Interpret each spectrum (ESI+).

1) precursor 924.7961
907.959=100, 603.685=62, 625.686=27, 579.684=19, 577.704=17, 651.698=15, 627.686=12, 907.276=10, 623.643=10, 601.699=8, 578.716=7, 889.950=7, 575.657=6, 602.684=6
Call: Ion formula probably C59H106NO6+. Eluted at 73.8 min.

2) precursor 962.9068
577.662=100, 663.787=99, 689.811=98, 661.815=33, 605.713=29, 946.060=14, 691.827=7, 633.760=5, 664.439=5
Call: C61H120NO6+; most likely C61H116O6 as [M+NH4]+. No structure assigned. Eluted at 73.9 min.

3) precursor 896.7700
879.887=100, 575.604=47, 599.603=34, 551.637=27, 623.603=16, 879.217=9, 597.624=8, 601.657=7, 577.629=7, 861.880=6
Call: Ion formula probably C57H102NO6+. Eluted at 74.0 min.

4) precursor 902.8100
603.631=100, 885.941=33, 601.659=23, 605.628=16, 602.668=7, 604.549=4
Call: Ion formula C57H108NO6+; adduct and structure open. Likely class: Glycerolipids. A better scan would help confirm this. Eluted at 74.3 min.
Fragment ions: 604.549 C35H74NO6+

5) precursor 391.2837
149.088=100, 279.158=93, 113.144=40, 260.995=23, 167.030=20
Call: Ion formula probably C24H39O4+. Much of the strong signal is not assigned to this ion. Eluted at 74.5 min.

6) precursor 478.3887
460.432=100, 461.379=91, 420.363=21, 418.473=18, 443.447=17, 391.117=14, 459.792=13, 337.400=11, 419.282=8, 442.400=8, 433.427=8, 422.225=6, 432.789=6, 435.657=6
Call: Ion formula probably C29H52NO4+. Eluted at 74.6 min.

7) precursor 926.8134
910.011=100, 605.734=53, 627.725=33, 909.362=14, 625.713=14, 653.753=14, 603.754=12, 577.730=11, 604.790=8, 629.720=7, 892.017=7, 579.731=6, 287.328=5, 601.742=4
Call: Ion formula probably C59H108NO6+. Eluted at 74.6 min.

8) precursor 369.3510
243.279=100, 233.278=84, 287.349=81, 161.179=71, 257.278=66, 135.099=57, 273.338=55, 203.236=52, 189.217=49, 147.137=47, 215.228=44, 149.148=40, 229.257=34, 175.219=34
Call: Ion formula C27H45+; adduct and structure open. A better scan would help confirm this. Much of the strong signal is not assigned to this ion. Eluted at 74.7 min.

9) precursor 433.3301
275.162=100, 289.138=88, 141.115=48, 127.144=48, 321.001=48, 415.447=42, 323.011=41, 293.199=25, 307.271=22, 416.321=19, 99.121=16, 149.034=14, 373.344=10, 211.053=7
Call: Ion formula probably C27H45O4+. Much of the strong signal is not assigned to this ion. Eluted at 74.8 min.

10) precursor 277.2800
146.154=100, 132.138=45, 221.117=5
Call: No annotation. Eluted at 74.9 min.

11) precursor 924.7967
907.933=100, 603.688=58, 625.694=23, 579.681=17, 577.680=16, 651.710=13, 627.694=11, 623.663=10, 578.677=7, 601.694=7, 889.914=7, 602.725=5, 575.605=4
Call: Ion formula probably C59H106NO6+. Eluted at 74.9 min.

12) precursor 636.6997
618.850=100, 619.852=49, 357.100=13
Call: Ion formula probably C43H90NO+. Eluted at 75.0 min.

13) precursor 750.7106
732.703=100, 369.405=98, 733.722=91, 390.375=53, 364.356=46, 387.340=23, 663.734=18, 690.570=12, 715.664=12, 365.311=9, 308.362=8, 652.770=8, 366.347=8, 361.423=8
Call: Ion formula probably C51H92NO2+. Eluted at 75.0 min.

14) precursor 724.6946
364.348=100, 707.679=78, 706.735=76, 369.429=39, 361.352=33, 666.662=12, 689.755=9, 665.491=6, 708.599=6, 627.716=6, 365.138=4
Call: Ion formula probably C49H90NO2+. Eluted at 75.0 min.

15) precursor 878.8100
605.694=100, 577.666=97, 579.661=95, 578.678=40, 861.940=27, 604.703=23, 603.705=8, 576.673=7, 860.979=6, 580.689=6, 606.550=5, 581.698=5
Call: Ion formula probably C55H108NO6+. Eluted at 75.2 min.
Fragment ions: 605.694 C43H89+; 577.666 C41H85+

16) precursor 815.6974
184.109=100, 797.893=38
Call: Likely the lipid SM 42:1;O2 (C47H96N2O6P, [M]+). Eluted at 75.4 min.
Fragment ions: 184.109 C6H19NO3P+

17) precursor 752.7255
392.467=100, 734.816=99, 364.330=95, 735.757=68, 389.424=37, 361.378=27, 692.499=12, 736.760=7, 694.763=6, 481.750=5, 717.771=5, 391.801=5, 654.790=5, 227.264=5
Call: Ion formula probably C51H94NO2+. Eluted at 75.7 min.

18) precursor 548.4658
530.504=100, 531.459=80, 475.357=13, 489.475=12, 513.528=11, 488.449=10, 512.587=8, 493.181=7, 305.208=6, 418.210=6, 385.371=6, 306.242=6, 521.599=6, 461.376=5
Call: Ion formula probably C34H62NO4+. Eluted at 75.9 min.

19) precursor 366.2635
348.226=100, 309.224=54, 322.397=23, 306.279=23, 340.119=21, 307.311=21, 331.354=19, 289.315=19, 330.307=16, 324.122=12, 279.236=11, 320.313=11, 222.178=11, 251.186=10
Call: Ion formula probably C21H36NO4+. Much of the strong signal is not assigned to this ion. Eluted at 76.5 min.

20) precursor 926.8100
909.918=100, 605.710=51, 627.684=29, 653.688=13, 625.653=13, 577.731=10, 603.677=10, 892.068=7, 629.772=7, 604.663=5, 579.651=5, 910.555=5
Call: Ion formula C59H108NO6+; adduct and structure open. A better scan would help confirm this. Eluted at 76.8 min.

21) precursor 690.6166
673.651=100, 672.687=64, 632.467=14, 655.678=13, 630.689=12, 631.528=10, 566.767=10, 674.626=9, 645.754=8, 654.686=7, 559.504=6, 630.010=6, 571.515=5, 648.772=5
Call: Ion formula probably C47H80NO2+. Eluted at 76.9 min.

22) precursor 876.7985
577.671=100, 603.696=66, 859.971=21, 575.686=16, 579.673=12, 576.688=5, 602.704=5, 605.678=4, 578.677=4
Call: Ion formula probably C55H106NO6+. Eluted at 77.3 min.

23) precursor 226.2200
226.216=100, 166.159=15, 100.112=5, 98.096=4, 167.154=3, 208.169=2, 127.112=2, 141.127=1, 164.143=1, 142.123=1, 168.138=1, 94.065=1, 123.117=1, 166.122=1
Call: No confident match or formula. Eluted at 77.4 min.

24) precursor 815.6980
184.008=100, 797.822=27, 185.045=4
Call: Ion formula probably C47H96N2O6P+. Eluted at 77.6 min.

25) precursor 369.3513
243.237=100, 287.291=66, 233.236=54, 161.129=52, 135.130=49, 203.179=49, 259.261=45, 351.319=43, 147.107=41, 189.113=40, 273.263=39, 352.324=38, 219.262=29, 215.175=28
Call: Ion formula C27H45+; adduct and structure open. A better scan would help confirm this. Much of the strong signal is not assigned to this ion. Eluted at 77.9 min.

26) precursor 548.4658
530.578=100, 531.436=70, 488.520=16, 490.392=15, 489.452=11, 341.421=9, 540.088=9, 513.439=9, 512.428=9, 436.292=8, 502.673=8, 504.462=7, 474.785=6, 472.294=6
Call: Ion formula probably C34H62NO4+. Eluted at 78.1 min.

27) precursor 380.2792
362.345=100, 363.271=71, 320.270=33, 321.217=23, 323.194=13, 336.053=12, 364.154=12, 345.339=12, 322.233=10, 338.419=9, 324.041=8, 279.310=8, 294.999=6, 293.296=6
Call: Ion formula probably C22H38NO4+. Much of the strong signal is not assigned to this ion. Eluted at 78.2 min.

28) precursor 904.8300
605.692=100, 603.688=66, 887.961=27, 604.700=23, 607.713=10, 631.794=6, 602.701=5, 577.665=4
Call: Ion formula C57H110NO6+; adduct and structure open. A better scan would help confirm this. Eluted at 78.3 min.

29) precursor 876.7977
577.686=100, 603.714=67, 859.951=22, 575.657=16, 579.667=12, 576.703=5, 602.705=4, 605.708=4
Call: Ion formula C55H106NO6+; adduct and structure open. A better scan would help confirm this. Eluted at 78.5 min.

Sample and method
Organism or sample type: Mus musculus; MERS coronavirus
Mass spectrometer: LTQ Orbitrap Velos
Method: lipidomics LC-MS/MS positive mode, LTQ Orbitrap Velos, HSS T3
Strain: C57BL/6J-hDPP4
Time: day 4
Treatment: icMERS-CoV MA1 infection, 5x10^6 pfu
Material: lung
Dose: 5x10^6 pfu
Title: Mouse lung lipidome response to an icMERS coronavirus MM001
